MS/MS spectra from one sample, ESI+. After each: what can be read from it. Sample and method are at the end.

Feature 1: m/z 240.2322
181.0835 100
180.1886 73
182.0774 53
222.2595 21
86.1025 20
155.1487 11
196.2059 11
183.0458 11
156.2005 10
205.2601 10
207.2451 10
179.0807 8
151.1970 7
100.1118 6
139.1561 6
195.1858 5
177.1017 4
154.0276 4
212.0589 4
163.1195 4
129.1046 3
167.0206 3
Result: Best ion formula, uncertain: C15H30NO+. Much of the strong signal is not assigned to this ion. Observed at 88.9 min.

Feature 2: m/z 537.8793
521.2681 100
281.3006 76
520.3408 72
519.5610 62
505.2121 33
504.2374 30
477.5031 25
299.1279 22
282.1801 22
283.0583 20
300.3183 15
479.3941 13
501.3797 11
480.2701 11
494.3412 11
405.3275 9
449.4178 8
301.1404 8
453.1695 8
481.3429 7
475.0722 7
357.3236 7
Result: Likely inorganic or metal-containing ion. A better scan would help confirm this. Observed at 89.8 min.

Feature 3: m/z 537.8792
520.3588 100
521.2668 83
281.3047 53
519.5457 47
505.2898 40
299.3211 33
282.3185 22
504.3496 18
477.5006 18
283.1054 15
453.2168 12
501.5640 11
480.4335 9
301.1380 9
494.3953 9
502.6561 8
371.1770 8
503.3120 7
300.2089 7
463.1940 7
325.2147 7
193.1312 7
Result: Likely inorganic or metal-containing ion. A better scan would help confirm this. Observed at 88.7 min.

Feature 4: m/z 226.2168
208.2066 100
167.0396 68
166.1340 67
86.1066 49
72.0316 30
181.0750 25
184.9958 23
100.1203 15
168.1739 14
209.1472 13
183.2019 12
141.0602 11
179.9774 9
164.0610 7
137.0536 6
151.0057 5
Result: Precursor loses H2O to 208.2066. Best ion formula, uncertain: C14H28NO+. Much of the strong signal is not assigned to this ion. Observed at 89.4 min.

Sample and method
Sample origin: Homo sapiens
MS platform: LTQ Orbitrap Velos
Study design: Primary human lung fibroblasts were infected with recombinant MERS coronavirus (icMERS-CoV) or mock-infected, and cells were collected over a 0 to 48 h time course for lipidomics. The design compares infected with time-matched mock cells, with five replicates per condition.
Sample metadata: material: primary lung fibroblasts; method: lipidomics LC-MS/MS, positive mode, HSS T3, LTQ Orbitrap Velos; treatment: icMERS-CoV infection; time: 36 h
Title: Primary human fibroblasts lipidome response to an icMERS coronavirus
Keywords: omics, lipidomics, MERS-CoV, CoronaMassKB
